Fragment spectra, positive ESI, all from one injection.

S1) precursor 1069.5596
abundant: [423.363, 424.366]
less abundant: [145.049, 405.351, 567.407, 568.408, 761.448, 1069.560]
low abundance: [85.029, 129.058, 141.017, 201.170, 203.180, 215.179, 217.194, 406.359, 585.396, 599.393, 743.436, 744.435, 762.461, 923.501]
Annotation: [M+H]+ of C54H84O21; a weak lead is Soyasaponin bg, CC1=C(O)C(=O)CC(OC2CC(C)(C)CC3C4=CCC5C6(C)CCC(OC7OC(C(=O)O)C(O)C(O)C7OC7OC(CO)C(O)C(O)C7OC7OC(C)C(O)C(O)C7O)C(C)(CO)C6CCC5(C)C4(C)CCC23C)O1 or something close to it. Estimated probability 0.59. tR 296 s.
Annotated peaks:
- 1069.560 C54H85O21+ (precursor)
- 923.501 C48H75O17+ (C6H10O4 lost)
- 744.435 C38H64O14+•
- 743.436 C42H63O11+
- 599.393 C36H55O7+
- 423.363 C30H47O+
- 405.351 C30H45+
- 217.194 C16H25+
- 215.179 C16H23+
- 203.180 C15H23+
- 145.049 C6H9O4+
- 141.017 C6H5O4+
- 85.029 C4H5O2+
Structure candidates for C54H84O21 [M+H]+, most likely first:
- Soyasaponin bg, CC1=C(O)C(=O)CC(OC2CC(C)(C)CC3C4=CCC5C6(C)CCC(OC7OC(C(=O)O)C(O)C(O)C7OC7OC(CO)C(O)C(O)C7OC7OC(C)C(O)C(O)C7O)C(C)(CO)C6CCC5(C)C4(C)CCC23C)O1: 0.59
- something else: 0.41

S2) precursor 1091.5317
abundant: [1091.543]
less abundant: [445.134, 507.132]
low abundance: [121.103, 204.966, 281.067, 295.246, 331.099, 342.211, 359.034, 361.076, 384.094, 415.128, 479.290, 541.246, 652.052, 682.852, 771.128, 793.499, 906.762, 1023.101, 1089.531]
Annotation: Likely Soyasaponin bg, CC1=C(O)C(=O)CC(OC2CC(C)(C)CC3C4=CCC5C6(C)CCC(OC7OC(C(=O)O)C(O)C(O)C7OC7OC(CO)C(O)C(O)C7OC7OC(C)C(O)C(O)C7O)C(C)(CO)C6CCC5(C)C4(C)CCC23C)O1 or a close isomer (C54H84O21, [M+Na]+). A better scan would help confirm this. Estimated probability 0.76. tR 296 s.
Annotated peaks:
- 1091.543 C54H84NaO21+ (precursor)
- 479.290 C32H40NaO2+
- 281.067 C13H13O7+
Structure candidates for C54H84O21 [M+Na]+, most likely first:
- Soyasaponin bg, CC1=C(O)C(=O)CC(OC2CC(C)(C)CC3C4=CCC5C6(C)CCC(OC7OC(C(=O)O)C(O)C(O)C7OC7OC(CO)C(O)C(O)C7OC7OC(C)C(O)C(O)C7O)C(C)(CO)C6CCC5(C)C4(C)CCC23C)O1: 0.76
- something else: 0.24

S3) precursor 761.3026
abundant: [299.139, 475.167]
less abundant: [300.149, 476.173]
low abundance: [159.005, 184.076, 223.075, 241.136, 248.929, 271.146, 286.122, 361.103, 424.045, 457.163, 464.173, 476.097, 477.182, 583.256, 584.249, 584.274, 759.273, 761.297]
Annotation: [M+H]+ of C39H44N4O12; a weak lead is C=CC1=C(C)C(=Cc2[nH]c(Cc3[nH]c(C=C4NC(=O)C(C)=C4C=C)c(C)c3CCC(=O)O)c(CCC(=O)OC3C(O)OC(C(=O)O)C(O)C3O)c2C)NC1=O or something close to it. Estimated probability 0.51. tR 297 s.
Annotated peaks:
- 761.297 C39H45N4O12+ (precursor)
- 300.149 C20H18N3+
- 299.139 C17H19N2O3+
- 286.122 C20H16NO+
- 223.075 C15H11O2+
- 184.076 C12H10NO+
- 159.005 C4H3N2O5+
Structure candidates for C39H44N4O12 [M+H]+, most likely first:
- Bilirubin glucuronide, C=CC1=C(C)C(=Cc2[nH]c(Cc3[nH]c(C=C4NC(=O)C(C)=C4C=C)c(C)c3CCC(=O)O)c(CCC(=O)OC3OC(C(=O)O)C(O)C(O)C3O)c2C)NC1=O: 0.22
- mono(glucosyluronic acid)bilirubin, C=CC1=C(C)C(=Cc2[nH]c(Cc3[nH]c(C=C4NC(=O)C(C)=C4C=C)c(C)c3CCC(=O)OC3OC(C(=O)O)C(O)C(O)C3O)c(CCC(=O)O)c2C)NC1=O: 0.13
- C=CC1=C(C)C(=Cc2[nH]c(Cc3[nH]c(C=C4NC(=O)C(C)=C4C=C)c(C)c3CCC(=O)O)c(CCC(=O)OC3C(O)OC(C(=O)O)C(O)C3O)c2C)NC1=O: 0.12
- C=CC1=C(C)C(=Cc2[nH]c(Cc3[nH]c(C=C4NC(=O)C(C)=C4C=C)c(C)c3CCC(=O)OC3C(O)C(O)OC(C(=O)O)C3O)c(CCC(=O)O)c2C)NC1=O: 0.04
- C=CC1=C(C)C(=Cc2[nH]c(Cc3[nH]c(C=C4NC(=O)C(C)=C4C=C)c(C)c3CCC(=O)O)c(CCC(=O)OC3C(O)C(O)OC(C(=O)O)C3O)c2C)NC1=O: 0.03
- something else: 0.46

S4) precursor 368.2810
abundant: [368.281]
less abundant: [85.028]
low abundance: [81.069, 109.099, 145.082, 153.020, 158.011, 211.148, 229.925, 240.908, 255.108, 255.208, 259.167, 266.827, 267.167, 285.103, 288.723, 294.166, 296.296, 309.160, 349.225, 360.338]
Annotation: Best ion formula, uncertain: C21H38NO4+. tR 297 s.

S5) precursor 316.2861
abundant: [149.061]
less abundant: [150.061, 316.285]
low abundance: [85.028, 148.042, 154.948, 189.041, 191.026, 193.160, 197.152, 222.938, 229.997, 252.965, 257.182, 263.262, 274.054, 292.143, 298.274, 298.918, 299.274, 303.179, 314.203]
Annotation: Best ion formula, uncertain: C18H38NO3+. Some main peaks are unassigned, so the spectrum may be mixed. tR 298 s.

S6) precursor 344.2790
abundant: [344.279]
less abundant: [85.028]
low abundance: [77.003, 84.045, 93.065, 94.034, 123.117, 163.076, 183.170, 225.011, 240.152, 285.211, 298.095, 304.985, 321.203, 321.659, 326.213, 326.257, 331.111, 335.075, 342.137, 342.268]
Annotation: Best ion formula, uncertain: C19H38NO4+. tR 299 s.

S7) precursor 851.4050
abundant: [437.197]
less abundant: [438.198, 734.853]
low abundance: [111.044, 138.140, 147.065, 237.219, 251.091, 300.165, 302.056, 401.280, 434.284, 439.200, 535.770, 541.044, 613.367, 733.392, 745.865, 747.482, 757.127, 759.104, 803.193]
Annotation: Best ion formula, uncertain: C48H60NaO12+. A better scan would help confirm this. Estimated probability 0.77. tR 303 s.
Annotated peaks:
- 401.280 C27H38NaO+
- 147.065 C6H11O4+
- 111.044 C6H7O2+

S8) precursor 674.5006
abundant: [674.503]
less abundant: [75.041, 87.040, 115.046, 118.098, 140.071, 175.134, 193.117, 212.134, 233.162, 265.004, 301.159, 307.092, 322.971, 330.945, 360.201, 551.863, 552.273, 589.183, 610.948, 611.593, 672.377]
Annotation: Best ion formula, uncertain: C33H72NO12+. A better scan would help confirm this. Some main peaks are unassigned, so the spectrum may be mixed. tR 307 s.

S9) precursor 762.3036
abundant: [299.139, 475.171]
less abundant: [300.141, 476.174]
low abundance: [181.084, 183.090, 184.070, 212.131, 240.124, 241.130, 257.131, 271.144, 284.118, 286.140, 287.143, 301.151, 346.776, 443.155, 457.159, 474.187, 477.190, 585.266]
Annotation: Best ion formula, uncertain: C39H45N4O12+. The selected precursor is its M+1 isotope peak. Estimated probability 0.68. tR 307 s.

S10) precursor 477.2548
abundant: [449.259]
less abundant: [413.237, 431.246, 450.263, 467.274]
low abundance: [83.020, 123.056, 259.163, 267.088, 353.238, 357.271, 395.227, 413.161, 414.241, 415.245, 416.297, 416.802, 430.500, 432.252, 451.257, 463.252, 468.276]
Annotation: Precursor loses CO to 449.259, CH2O2 to 431.246, CH2O2 + H2O to 413.237. No formula scored well. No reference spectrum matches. tR 311 s.

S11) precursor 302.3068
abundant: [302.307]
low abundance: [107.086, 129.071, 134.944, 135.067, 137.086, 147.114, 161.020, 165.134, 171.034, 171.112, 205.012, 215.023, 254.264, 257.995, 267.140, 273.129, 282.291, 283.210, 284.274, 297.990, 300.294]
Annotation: Best ion formula, uncertain: C18H40NO2+. A better scan would help confirm this. tR 316 s.

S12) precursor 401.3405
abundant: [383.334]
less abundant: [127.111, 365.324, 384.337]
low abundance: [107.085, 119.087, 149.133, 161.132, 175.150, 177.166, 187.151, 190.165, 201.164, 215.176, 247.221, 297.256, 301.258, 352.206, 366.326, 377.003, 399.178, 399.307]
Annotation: Likely formula C27H44O2 ([M+H]+, ion C27H45O2+). Estimated probability 0.88. tR 317 s.
Annotated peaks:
- 383.334 C27H43O+ (H2O lost)
- 297.256 C22H33+ (C5H12O2 lost)
- 201.164 C15H21+
- 161.132 C12H17+
- 149.133 C11H17+
- 127.111 C8H15O+
- 107.085 C8H11+
Structure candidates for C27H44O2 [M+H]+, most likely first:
- alfacalcidol, C=C1C(=CC=C2CCCC3(C)C2CCC3C(C)CCCC(C)C)CC(O)CC1O: 0.46
- 3beta-hydroxy-5-cholesten-26-al, CC(C=O)CCCC(C)C1CCC2C3CC=C4CC(O)CCC4(C)C3CCC12C: 0.08
- something else: 0.46

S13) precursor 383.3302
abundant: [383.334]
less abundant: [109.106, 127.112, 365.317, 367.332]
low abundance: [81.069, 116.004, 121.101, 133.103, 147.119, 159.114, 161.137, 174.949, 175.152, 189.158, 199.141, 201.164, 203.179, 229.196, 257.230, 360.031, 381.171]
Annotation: The ion is C27H43O+. tR 317 s.

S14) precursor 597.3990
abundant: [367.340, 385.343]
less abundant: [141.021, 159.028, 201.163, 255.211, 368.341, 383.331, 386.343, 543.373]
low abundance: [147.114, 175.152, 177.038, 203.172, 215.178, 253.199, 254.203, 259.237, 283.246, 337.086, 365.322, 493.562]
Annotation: The ion is C33H57O9+. A better scan would help confirm this. tR 317 s.

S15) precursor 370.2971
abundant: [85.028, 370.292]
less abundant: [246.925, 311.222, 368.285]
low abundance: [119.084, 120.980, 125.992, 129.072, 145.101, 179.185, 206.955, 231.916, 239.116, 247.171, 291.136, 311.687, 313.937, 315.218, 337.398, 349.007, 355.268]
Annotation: The ion is C21H40NO4+. A better scan would help confirm this. tR 318 s.

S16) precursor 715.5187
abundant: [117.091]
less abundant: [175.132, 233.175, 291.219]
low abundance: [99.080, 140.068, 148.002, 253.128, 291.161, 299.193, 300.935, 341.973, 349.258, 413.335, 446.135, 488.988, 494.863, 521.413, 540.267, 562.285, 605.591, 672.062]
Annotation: [M+H]+ of C36H74O13; a weak lead is PPG (12), CC(O)COC(C)COC(C)COC(C)COC(C)COC(C)COC(C)COC(C)COC(C)COC(C)COC(C)COC(C)CO or something close to it. Estimated probability 0.56. tR 325 s.
Annotated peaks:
- 349.258 C18H37O6+
- 291.219 C15H31O5+
- 291.161 C17H23O4+
- 253.128 C10H21O7+
- 233.175 C12H25O4+
- 175.132 C9H19O3+
- 117.091 C6H13O2+
- 99.080 C6H11O+
Structure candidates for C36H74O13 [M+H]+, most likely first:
- PPG (12), CC(O)COC(C)COC(C)COC(C)COC(C)COC(C)COC(C)COC(C)COC(C)COC(C)COC(C)COC(C)CO: 0.45
- something else: 0.55

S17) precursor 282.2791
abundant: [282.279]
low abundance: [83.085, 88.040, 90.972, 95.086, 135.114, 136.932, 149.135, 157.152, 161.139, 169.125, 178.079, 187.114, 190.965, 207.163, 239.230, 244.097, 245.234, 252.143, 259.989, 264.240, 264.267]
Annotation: Best ion formula, uncertain: C18H36NO+. tR 328 s.

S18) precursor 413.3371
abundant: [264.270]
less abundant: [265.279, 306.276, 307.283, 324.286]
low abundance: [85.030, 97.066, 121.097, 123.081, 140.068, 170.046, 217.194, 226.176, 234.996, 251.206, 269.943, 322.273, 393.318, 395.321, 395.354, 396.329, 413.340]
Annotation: Best ion formula, uncertain: C23H45N2O4+. A better scan would help confirm this. Estimated probability 0.86. tR 328 s.
Annotated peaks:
- 413.340 C23H45N2O4+ (precursor)
- 322.273 C20H36NO2+ (C3H9NO2 lost)
- 264.270 C18H34N+ (C5H11NO4 lost)
- 217.194 C16H25+ (C7H20N2O4 lost)
- 170.046 C7H8NO4+
- 123.081 C8H11O+
- 121.097 C4H13N2O2+
- 85.030 C4H5O2+

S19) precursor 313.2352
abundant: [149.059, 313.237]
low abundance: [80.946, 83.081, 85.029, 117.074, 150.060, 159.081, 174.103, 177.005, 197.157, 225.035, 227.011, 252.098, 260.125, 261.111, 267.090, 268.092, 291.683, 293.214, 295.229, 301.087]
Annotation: Best ion formula, uncertain: C18H33O4+. A better scan would help confirm this. Estimated probability 0.82. tR 331 s.
Annotated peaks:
- 313.237 C18H33O4+ (precursor)
- 295.229 C18H31O3+ (H2O lost)
- 159.081 C11H11O+ (C7H22O3 lost)
- 149.059 C9H9O2+ (C9H24O2 lost)
- 85.029 C4H5O2+

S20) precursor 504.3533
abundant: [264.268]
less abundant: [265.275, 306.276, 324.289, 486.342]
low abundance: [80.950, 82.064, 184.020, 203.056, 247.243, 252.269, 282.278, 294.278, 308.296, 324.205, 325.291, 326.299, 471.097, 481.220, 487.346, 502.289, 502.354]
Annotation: Probably HexCer 20:1;O2, C26H49NO8, as [M+H]+. Estimated probability 0.79. tR 331 s.
Annotated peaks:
- 486.342 C26H48NO7+ (H2O lost)
- 324.289 C20H38NO2+ (C6H12O6 lost)
- 308.296 C20H38NO+ (C6H12O7 lost)
- 294.278 C19H36NO+
- 282.278 C18H36NO+
- 264.268 C18H34N+
- 252.269 C17H34N+
- 247.243 C18H31+
- 203.056 C8H11O6+
- 82.064 C5H8N+

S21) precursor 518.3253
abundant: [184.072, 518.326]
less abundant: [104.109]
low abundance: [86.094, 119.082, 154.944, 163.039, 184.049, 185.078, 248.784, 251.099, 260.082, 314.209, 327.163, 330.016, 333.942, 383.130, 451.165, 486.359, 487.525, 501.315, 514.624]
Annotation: A weak lead: LPC 18:3, C26H48NO7P, [M+H]+. Estimated probability 0.58. tR 333 s.
Annotated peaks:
- 518.326 C26H49NO7P+ (precursor)
- 314.209 C13H33NO5P+
- 184.072 C5H15NO4P+
- 163.039 C9H7O3+

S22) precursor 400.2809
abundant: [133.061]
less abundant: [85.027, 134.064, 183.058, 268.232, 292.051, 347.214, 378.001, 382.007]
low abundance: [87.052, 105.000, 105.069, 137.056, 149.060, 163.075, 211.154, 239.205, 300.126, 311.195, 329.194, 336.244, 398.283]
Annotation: Likely formula C20H37N3O5 ([M+H]+, ion C20H38N3O5+). tR 334 s.

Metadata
Source: Homo sapiens
Acquired on: impact
Study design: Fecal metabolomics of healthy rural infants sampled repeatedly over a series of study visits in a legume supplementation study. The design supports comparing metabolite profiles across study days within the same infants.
Material: feces
Method: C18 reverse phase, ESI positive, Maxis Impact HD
Clinical group: healthy
Time: day 12
Extract: ethanol-water (9:1)
Dataset: Malawi Legume Study
Repository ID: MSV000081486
